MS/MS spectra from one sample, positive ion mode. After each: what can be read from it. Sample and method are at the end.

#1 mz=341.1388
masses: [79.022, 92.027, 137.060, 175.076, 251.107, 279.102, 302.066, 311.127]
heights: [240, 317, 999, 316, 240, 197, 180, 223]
assignment: [null, null, "C8H9O2+", "C11H11O2+ loss of C9H10O3", "C17H15O2+ loss of C3H6O3", "C18H15O3+ loss of C2H6O2", null, "C19H19O4+ loss of CH2O"]
ID: [M+H-H2O]+ of C20H22O6; a weak lead is pinoresinol, COc1cc(C2OCC3C(c4ccc(O)c(OC)c4)OCC23)ccc1O or something close to it.
Structure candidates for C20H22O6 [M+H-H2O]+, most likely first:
- pinoresinol, COc1cc(C2OCC3C(c4ccc(O)c(OC)c4)OCC23)ccc1O 0.35
- Dehydrodiconiferyl alcohol, COc1cc(C2Oc3c(OC)cc(C=CCO)cc3C2CO)ccc1O 0.09
- not listed 0.56

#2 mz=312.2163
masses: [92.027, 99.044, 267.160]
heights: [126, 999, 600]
assignment: [null, "C5H7O2+", "C15H23O4+ loss of C2H7N"]
ID: Best ion formula, uncertain: C17H30NO4+.

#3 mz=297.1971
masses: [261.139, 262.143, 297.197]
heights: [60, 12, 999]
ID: Best ion formula, uncertain: C19H25N2O+. This scan alone may not settle the call.

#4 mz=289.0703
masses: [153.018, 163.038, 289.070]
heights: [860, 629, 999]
assignment: ["C7H5O4+ loss of C8H8O2", "C9H7O3+ loss of C6H6O3", "C15H13O6+ (precursor)"]
ID: Likely formula C15H12O6 ([M+H]+, ion C15H13O6+). This scan alone may not settle the call.
Structure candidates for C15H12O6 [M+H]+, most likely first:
- Okanin, O=C(C=Cc1ccc(O)c(O)c1)c1ccc(O)c(O)c1O 0.27
- O=C1CC(c2ccc(O)cc2O)Oc2c(O)cc(O)cc21 0.06
- Eriodictyol, O=C1CC(c2ccc(O)c(O)c2)Oc2cc(O)cc(O)c21 0.06
- steppogenin, O=C1CC(c2ccc(O)cc2O)Oc2cc(O)cc(O)c21 0.03
- not listed 0.58

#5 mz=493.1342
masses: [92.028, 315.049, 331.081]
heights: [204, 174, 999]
assignment: [null, "C16H11O7+ loss of C7H14O5", "C17H15O7+ loss of C6H10O5"]
ID: Ion formula C23H25O12+; adduct and structure open.

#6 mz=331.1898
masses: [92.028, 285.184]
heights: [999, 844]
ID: Ion formula C20H27O4+; adduct and structure open. This scan alone may not settle the call. Some main peaks are unassigned, so the spectrum may be mixed.

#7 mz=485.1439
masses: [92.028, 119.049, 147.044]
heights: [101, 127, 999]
assignment: [null, "C8H7O+", "C9H7O2+"]
ID: Ion formula C25H25O10+; adduct and structure open.

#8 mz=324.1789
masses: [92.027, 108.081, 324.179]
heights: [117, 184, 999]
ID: [M+H]+ of C20H22N2O2; a weak lead is Quinidinone, C=CC1CN2CCC1CC2C(=O)c1ccnc2ccc(OC)cc12 or something close to it. What was isolated is the M+1 isotope of that ion.

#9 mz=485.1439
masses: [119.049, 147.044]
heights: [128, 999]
assignment: ["C8H7O+", "C9H7O2+"]
ID: Ion formula C25H25O10+; adduct and structure open.

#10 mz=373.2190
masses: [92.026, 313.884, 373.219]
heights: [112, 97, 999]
assignment: ["C6H4O+•", null, "C17H34NaO7+ (precursor)"]
ID: Likely formula C17H34O7 ([M+Na]+, ion C17H34NaO7+). Class: Fatty Acyls. This ion alone may not settle the call.

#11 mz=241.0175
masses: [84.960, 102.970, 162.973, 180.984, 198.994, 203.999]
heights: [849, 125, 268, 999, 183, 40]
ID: Reads as inorganic or metal-containing ion.

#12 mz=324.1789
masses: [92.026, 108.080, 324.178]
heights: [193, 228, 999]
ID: [M+H]+ of C20H22N2O2; a weak lead is Quinidinone, C=CC1CN2CCC1CC2C(=O)c1ccnc2ccc(OC)cc12 or something close to it. What was isolated is the M+1 isotope of that ion.

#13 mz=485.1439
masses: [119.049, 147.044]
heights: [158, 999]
assignment: ["C8H7O+", "C9H7O2+"]
ID: Ion formula C25H25O10+; adduct and structure open.

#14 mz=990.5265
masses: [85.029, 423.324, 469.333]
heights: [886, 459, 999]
assignment: ["C4H5O2+", null, "C33H43NO+•"]
ID: Best ion formula, uncertain: C48H80NO20+. Class: Prenol lipids.

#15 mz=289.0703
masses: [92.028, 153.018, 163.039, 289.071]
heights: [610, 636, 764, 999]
assignment: [null, "C7H5O4+ loss of C8H8O2", "C9H7O3+ loss of C6H6O3", "C15H13O6+ (precursor)"]
ID: Likely formula C15H12O6 ([M+H]+, ion C15H13O6+).
Structure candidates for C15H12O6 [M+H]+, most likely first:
- Okanin, O=C(C=Cc1ccc(O)c(O)c1)c1ccc(O)c(O)c1O 0.30
- O=C1CC(c2ccc(O)cc2O)Oc2c(O)cc(O)cc21 0.07
- Eriodictyol, O=C1CC(c2ccc(O)c(O)c2)Oc2cc(O)cc(O)c21 0.06
- steppogenin, O=C1CC(c2ccc(O)cc2O)Oc2cc(O)cc(O)c21 0.03
- not listed 0.54

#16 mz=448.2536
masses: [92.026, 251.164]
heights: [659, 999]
assignment: ["C6H4O+•", "C15H23O3+ loss of C6H15NO6"]
ID: Likely formula C21H34O9 ([M+NH4]+, ion C21H38NO9+). This scan alone may not settle the call.

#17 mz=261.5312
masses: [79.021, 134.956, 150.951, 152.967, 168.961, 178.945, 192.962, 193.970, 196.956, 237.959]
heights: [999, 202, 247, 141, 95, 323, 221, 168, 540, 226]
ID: Reads as inorganic or metal-containing ion.

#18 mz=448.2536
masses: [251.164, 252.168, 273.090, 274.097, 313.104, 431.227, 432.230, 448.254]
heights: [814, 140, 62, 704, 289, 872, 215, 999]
assignment: ["C15H23O3+ loss of C6H15NO6", null, null, null, null, "C21H35O9+ loss of NH3", null, "C21H38NO9+ (precursor)"]
ID: Likely formula C21H34O9 ([M+NH4]+, ion C21H38NO9+). This scan alone may not settle the call.

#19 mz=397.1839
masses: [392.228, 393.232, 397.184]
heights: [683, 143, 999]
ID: Best ion formula, uncertain: C18H30NaO8+. This ion alone may not settle the call.

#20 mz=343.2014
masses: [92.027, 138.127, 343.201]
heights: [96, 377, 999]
assignment: ["C6H4O+•", "C9H16N+", "C20H27N2O3+ (precursor)"]
ID: Likely formula C20H26N2O3 ([M+H]+, ion C20H27N2O3+). This scan alone may not settle the call.
Structure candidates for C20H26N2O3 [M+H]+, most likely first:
- CCC12CCCN3CCC4(C(=O)c5ccccc5N4C(OC)C1O)C32 0.21
- not listed 0.79

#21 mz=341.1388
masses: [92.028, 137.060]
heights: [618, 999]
assignment: [null, "C8H9O2+"]
ID: Best ion formula, uncertain: C20H21O5+.

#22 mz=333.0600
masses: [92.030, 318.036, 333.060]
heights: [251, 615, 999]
assignment: [null, "C15H10O8+•", "C16H13O8+ (precursor)"]
ID: Best ion formula, uncertain: C16H13O8+.
Structure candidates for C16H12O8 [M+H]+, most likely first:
- Annulatin, COc1c(-c2cc(O)c(O)c(O)c2)oc2cc(O)cc(O)c2c1=O 0.13
- not listed 0.87

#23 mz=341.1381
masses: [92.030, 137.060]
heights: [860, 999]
assignment: [null, "C8H9O2+"]
ID: Best ion formula, uncertain: C20H21O5+.

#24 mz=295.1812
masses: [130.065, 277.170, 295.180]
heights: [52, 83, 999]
assignment: ["C9H8N+ loss of C10H15NO", "C19H21N2+ loss of H2O", "C19H23N2O+ (precursor)"]
ID: Ion formula C19H23N2O+; adduct and structure open. This scan alone may not settle the call.
Structure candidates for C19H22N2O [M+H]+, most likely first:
- cinchonine, C=CC1CN2CCC1CC2C(O)c1ccnc2ccccc12 0.32
- not listed 0.68

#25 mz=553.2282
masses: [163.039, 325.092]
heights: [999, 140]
assignment: ["C9H7O3+", "C15H17O8+"]
ID: Ion formula C27H37O12+; adduct and structure open.

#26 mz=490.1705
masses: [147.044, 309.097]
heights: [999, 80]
assignment: ["C9H7O2+", "C15H17O7+ loss of C9H11NO3"]
ID: [M+NH4]+ of C24H24O10; a weak lead is O=C(C=Cc1ccc(O)cc1)OC1OC(CO)C(OC(=O)C=Cc2ccc(O)cc2)C(O)C1O or something close to it. Class: Cinnamic acids and derivatives.
Structure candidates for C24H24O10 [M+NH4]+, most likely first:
- O=C(C=Cc1ccc(O)cc1)OCC1OC(OC(=O)C=Cc2ccc(O)cc2)C(O)C(O)C1O 0.13
- O=C(C=Cc1ccc(O)cc1)OC1OC(CO)C(OC(=O)C=Cc2ccc(O)cc2)C(O)C1O 0.07
- not listed 0.80

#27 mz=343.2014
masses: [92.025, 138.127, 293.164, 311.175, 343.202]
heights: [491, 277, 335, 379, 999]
assignment: ["C6H4O+•", "C9H16N+", "C19H21N2O+ loss of CH6O2", "C19H23N2O2+ loss of CH4O", "C20H27N2O3+ (precursor)"]
ID: Likely formula C20H26N2O3 ([M+H]+, ion C20H27N2O3+).
Structure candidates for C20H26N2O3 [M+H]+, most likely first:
- CCC12CCCN3CCC4(C(=O)c5ccccc5N4C(OC)C1O)C32 0.26
- not listed 0.74

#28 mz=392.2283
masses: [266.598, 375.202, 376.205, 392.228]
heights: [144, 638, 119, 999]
assignment: [null, "C18H31O8+ loss of NH3", null, "C18H34NO8+ (precursor)"]
ID: Likely formula C18H30O8 ([M+NH4]+, ion C18H34NO8+). This scan alone may not settle the call.

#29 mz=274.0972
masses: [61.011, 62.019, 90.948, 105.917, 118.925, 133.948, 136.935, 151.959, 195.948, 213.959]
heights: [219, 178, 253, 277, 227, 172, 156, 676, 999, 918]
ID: Reads as inorganic or metal-containing ion.

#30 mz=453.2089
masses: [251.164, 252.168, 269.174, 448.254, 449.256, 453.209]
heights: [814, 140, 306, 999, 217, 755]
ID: Best ion formula, uncertain: C21H34NaO9+.

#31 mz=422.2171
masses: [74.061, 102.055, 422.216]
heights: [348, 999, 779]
assignment: ["C3H8NO+", "C4H8NO2+", "C22H32NO7+ (precursor)"]
ID: Best ion formula, uncertain: C22H32NO7+. This scan alone may not settle the call.
Structure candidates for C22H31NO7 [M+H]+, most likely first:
- C=CC(=O)OC(C)OCCCCOC(C)OC(=O)C(C)N1COc2ccccc2C1 0.11
- not listed 0.89

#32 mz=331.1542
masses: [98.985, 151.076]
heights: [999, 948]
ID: Ion formula C19H23O5+; adduct and structure open. This scan alone may not settle the call.

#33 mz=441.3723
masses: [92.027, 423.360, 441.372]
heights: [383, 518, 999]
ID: Ion formula C30H49O2+; adduct and structure open. This scan alone may not settle the call.

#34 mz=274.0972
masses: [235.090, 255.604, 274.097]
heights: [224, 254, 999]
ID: Reads as inorganic or metal-containing ion. This scan alone may not settle the call.
